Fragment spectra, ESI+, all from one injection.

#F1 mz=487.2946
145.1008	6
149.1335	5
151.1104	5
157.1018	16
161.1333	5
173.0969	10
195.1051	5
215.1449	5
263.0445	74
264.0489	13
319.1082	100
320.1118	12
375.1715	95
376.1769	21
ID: Ion formula probably C29H44O4P+. tR 6.8 min.

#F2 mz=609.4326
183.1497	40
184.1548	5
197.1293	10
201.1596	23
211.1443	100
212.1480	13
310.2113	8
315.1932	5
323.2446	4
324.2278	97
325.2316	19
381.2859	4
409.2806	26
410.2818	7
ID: Ion C31H57N6O6+, likely [M+H]+ of C31H56N6O6; structure open. tR 6.0 min.
Structure candidates for C31H56N6O6 [M+H]+, most likely first: CCC(C)C(NC(=O)C1CCCN1)C(=O)NC(CC(C)C)C(=O)NC(C)(C)C(=O)N1CCCC1C(=O)NC(CO)C(C)C 0.13 | other 0.87
Peaks: 183.1497 = C10H19N2O+ | 197.1293 = C10H17N2O2+ | 201.1596 = C10H21N2O2+ | 211.1443 = C11H19N2O2+ | 324.2278 = C17H30N3O3+ | 381.2859 = C20H37N4O3+ | 409.2806 = C21H37N4O4+

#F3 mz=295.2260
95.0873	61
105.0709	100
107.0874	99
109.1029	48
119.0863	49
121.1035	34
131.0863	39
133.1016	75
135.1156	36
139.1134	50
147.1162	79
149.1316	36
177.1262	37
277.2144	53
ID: Ion formula C18H31O3+; adduct and structure open. This scan alone may not settle the call. tR 6.1 min.

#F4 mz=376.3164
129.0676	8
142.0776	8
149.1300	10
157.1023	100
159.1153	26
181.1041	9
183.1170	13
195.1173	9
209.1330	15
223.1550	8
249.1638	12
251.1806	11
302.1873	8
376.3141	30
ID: By mass alone: 157.1023 C12H13+. tR 6.9 min.

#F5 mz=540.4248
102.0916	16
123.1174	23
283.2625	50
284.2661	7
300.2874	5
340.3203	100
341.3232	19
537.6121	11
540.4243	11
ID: Ion C31H58NO6+, likely [M+H]+ of C31H57NO6; structure open. Likely class: Fatty Acyls. tR 6.8 min.
Structure candidates for C31H57NO6 [M+H]+, most likely first: CCCCCCCCCCCCCCCC(=O)OCCN1C(C)(C)CC(OC(=O)CCC(=O)O)CC1(C)C (in silico) 0.23 | other 0.77
Peaks: 102.0916 = C5H12NO+ | 123.1174 = C9H15+ | 283.2625 = C18H35O2+ | 340.3203 = C21H42NO2+ | 540.4243 = precursor

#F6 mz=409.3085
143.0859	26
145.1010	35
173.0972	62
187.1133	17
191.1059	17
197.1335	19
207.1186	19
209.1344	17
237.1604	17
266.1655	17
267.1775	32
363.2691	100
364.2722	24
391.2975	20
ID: Ion formula probably C28H41O2+. This scan alone may not settle the call. tR 7.1 min.

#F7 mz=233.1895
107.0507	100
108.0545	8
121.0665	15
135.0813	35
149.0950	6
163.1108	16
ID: Ion formula probably C16H25O+. This scan alone may not settle the call. Some main peaks are unassigned, so the spectrum may be mixed. tR 6.3 min.

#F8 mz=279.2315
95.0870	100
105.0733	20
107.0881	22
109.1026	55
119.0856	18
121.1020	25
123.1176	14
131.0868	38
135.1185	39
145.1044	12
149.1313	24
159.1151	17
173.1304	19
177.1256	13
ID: Ion formula C18H31O2+; adduct and structure open. This scan alone may not settle the call. tR 6.1 min.

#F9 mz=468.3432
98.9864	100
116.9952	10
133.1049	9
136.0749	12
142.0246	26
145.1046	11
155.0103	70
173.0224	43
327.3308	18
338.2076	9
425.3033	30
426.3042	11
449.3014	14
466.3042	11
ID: Tentatively the lipid LPE O-18:0 (C23H50NO6P, [M+H]+). tR 6.7 min.
Peaks: 155.0103 = C3H8O5P+ | 425.3033 = C21H46O6P+ (loss of C2H5N)

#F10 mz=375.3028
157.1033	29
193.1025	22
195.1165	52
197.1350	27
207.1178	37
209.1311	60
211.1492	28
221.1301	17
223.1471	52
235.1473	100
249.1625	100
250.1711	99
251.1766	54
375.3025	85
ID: Formula candidates: C20H43N2O2S+, score 0.10. tR 6.6 min.

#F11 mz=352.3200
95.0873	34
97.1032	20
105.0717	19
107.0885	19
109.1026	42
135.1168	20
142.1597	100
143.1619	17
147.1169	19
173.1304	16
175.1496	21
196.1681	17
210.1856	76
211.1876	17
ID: Ion formula probably C22H42NO2+. This scan alone may not settle the call. tR 7.0 min.

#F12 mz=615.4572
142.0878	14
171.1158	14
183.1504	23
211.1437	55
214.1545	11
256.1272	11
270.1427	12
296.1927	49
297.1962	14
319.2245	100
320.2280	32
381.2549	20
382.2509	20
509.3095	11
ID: Ion formula probably C36H64NaO6+. This scan alone may not settle the call. tR 6.6 min.

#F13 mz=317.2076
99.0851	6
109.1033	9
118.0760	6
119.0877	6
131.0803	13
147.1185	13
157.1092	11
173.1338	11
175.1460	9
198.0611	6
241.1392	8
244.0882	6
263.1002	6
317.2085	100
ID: Ion formula probably C18H30NaO3+. This scan alone may not settle the call. tR 6.2 min.

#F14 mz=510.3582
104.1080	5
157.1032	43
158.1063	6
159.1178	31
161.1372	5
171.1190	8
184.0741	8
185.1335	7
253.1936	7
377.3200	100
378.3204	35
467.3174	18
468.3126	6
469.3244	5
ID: Ion formula probably C32H48NO4+. This scan alone may not settle the call. tR 6.8 min.
Peaks: 104.1080 = C5H14NO+ | 159.1178 = C12H15+ | 185.1335 = C14H17+ | 377.3200 = C28H41+ (loss of C4H7NO4) | 467.3174 = C30H43O4+ (loss of C2H5N) | 468.3126 = C29H42NO4+ (loss of C3H6)

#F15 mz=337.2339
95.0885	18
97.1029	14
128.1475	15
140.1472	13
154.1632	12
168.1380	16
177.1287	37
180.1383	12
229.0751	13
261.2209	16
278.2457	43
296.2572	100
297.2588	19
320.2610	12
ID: Ion formula probably C18H34NaO4+. This scan alone may not settle the call. Some main peaks are unassigned, so the spectrum may be mixed. tR 6.4 min.

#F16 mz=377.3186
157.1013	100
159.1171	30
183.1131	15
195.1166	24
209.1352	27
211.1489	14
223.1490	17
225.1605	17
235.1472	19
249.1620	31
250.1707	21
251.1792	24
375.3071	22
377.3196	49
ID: Ion formula probably C28H41+. This scan alone may not settle the call. tR 7.0 min.
Peaks: 157.1013 = C12H13+ | 159.1171 = C12H15+ | 195.1166 = C15H15+ (loss of C13H26) | 211.1489 = C16H19+ (loss of C12H22) | 223.1490 = C17H19+ (loss of C11H22) | 250.1707 = C19H22+• | 251.1792 = C19H23+ (loss of C9H18) | 377.3196 = precursor

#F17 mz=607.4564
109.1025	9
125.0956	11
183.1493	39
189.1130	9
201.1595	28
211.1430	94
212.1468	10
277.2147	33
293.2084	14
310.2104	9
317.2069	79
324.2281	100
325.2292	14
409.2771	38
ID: Ion formula probably C36H63O7+. Another ion of the same compound would help confirm this. Some main peaks are unassigned, so the spectrum may be mixed. tR 6.2 min.

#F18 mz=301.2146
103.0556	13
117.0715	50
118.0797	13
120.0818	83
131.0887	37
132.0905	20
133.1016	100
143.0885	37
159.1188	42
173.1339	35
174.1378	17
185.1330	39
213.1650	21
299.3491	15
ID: By mass alone: 133.1016 C10H13+. tR 6.6 min.

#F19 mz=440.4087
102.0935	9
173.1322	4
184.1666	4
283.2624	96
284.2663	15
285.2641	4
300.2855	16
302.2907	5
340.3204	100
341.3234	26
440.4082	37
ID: Ion C27H54NO3+, likely [M+H]+ of C27H53NO3; structure open. This scan alone may not settle the call. tR 6.7 min.
Structure candidates for C27H53NO3 [M+H]+, most likely first: CCCCCCCCCCCCCCCC(=O)OCCN1C(C)(C)CC(O)CC1(C)C (in silico) 0.18 | other 0.82
Peaks: 173.1322 = C13H17+ | 283.2624 = C18H35O2+ (loss of C9H19NO) | 340.3204 = C21H42NO2+ (loss of C6H12O) | 440.4082 = precursor

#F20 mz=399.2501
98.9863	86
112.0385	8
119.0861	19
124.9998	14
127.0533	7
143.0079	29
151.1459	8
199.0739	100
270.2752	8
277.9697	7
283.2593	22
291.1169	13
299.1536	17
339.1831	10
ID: Tentatively Tri(butoxyethyl)phosphate, CCCCOCCOP(=O)(OCCOCCCC)OCCOCCCC (C18H39O7P, [M+H]+). Some main peaks are unassigned, so the spectrum may be mixed. tR 6.3 min.

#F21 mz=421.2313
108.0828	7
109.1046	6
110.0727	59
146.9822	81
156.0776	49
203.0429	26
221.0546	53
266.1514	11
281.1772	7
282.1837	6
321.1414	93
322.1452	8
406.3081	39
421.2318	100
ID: Ion formula C18H39NaO7P+; adduct and structure open. Likely class: Organic phosphoric acids and derivatives. tR 6.3 min.
Peaks: 146.9822 = C2H5NaO4P+ | 221.0546 = C6H15NaO5P+ | 421.2318 = precursor

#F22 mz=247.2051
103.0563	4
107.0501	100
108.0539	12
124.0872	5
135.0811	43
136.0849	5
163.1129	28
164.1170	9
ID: Ion formula probably C17H27O+. tR 6.6 min.
Peaks: 107.0501 = C7H7O+ (loss of C10H20) | 135.0811 = C9H11O+ (loss of C8H16) | 163.1129 = C11H15O+ (loss of C6H12)

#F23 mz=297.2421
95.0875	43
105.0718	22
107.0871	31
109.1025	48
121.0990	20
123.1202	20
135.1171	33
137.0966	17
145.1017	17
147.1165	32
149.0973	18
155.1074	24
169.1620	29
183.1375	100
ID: Ion formula C18H33O3+; adduct and structure open. tR 6.5 min.

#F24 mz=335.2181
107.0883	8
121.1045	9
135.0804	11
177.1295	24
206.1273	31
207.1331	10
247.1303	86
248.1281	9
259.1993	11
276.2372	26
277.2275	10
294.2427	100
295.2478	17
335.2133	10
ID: Ion formula C18H32NaO4+; adduct and structure open. May be an in-source fragment. Some main peaks are unassigned, so the spectrum may be mixed. tR 6.1 min.

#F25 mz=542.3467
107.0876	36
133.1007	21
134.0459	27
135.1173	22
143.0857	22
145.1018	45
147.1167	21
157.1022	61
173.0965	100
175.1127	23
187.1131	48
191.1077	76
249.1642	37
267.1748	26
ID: Ion formula probably C32H48NO6+. This scan alone may not settle the call. tR 6.6 min.
Peaks: 133.1007 = C10H13+ | 134.0459 = C4H8NO4+ | 135.1173 = C10H15+ | 143.0857 = C11H11+ | 145.1018 = C11H13+ | 147.1167 = C11H15+ | 157.1022 = C12H13+ | 173.0965 = C12H13O+ | 175.1127 = C12H15O+ | 187.1131 = C13H15O+ | 191.1077 = C12H15O2+ | 249.1642 = C19H21+ | 267.1748 = C19H23O+

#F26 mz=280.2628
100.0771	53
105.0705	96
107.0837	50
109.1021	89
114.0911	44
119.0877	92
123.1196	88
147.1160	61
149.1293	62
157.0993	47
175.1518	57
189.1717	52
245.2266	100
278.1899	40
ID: Tentatively the lipid FA 18:2 amide (C18H33NO, [M+H]+). Some main peaks are unassigned, so the spectrum may be mixed. tR 6.9 min.

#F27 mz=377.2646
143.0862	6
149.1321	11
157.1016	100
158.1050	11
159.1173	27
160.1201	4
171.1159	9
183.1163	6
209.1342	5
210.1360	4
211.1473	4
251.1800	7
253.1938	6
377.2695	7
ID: Likely the lipid MG 18:2 (C21H38O4, [M+Na]+). Another ion of the same compound would help confirm this. tR 6.9 min.
Peaks: 143.0862 = C11H11+ | 149.1321 = C11H17+ | 157.1016 = C12H13+ | 159.1173 = C12H15+ | 183.1163 = C14H15+ (loss of C7H23NaO4) | 377.2695 = precursor

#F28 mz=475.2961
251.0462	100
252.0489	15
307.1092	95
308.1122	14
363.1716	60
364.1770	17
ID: Ion C28H44O4P+, likely [M+H]+ of C28H43O4P; structure open. Likely class: Organic phosphoric acids and derivatives. tR 7.1 min.
Structure candidates for C28H43O4P [M+H]+, most likely first: bis(2,4-ditert-butylphenyl) hydrogen phosphate, CC(C)(C)c1ccc(OP(=O)(O)Oc2ccc(C(C)(C)C)cc2C(C)(C)C)c(C(C)(C)C)c1 0.30 | bis(2,6-ditert-butylphenyl) hydrogen phosphate, CC(C)(C)c1cccc(C(C)(C)C)c1OP(=O)(O)Oc1c(C(C)(C)C)cccc1C(C)(C)C 0.07 | CC(C)(C)CC(C)(C)c1ccc(OP(=O)(O)Oc2ccc(C(C)(C)CC(C)(C)C)cc2)cc1 0.04 | bis(3,5-ditert-butylphenyl) hydrogen phosphate, CC(C)(C)c1cc(OP(=O)(O)Oc2cc(C(C)(C)C)cc(C(C)(C)C)c2)cc(C(C)(C)C)c1 0.03 | other 0.56
Peaks: 251.0462 = C12H12O4P+ | 307.1092 = C16H20O4P+ (loss of C12H24) | 363.1716 = C20H28O4P+ (loss of C8H16)

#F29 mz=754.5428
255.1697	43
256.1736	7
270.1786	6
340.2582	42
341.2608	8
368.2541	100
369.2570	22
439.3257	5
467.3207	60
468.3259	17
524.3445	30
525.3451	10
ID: Tentatively Hypocrin NPDG C, CCCCCCCC(=O)NC(C)(C)C(=O)NCC(=O)NC(CC(C)C)C(=O)NC(C)(C)C(=O)NCC(=O)NC(C(=O)NC(CO)CC(C)C)C(C)CC or a related isomer (C38H71N7O8, [M+H]+). Likely class: Polypeptides. tR 6.0 min.
Peaks: 270.1786 = C8H24N5O5+ | 368.2541 = C19H34N3O4+ | 467.3207 = C19H43N6O7+ | 524.3445 = C26H46N5O6+

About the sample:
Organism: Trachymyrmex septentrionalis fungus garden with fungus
Mass spectrometer: maXis
Study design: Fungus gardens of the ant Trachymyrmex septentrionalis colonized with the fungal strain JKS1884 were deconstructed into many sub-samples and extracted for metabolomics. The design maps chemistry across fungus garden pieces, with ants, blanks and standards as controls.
Extract: dichloromethane-methanol 2:1
Method: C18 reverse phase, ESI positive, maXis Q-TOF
Strain: JKS1884
Material: fungus garden
Title: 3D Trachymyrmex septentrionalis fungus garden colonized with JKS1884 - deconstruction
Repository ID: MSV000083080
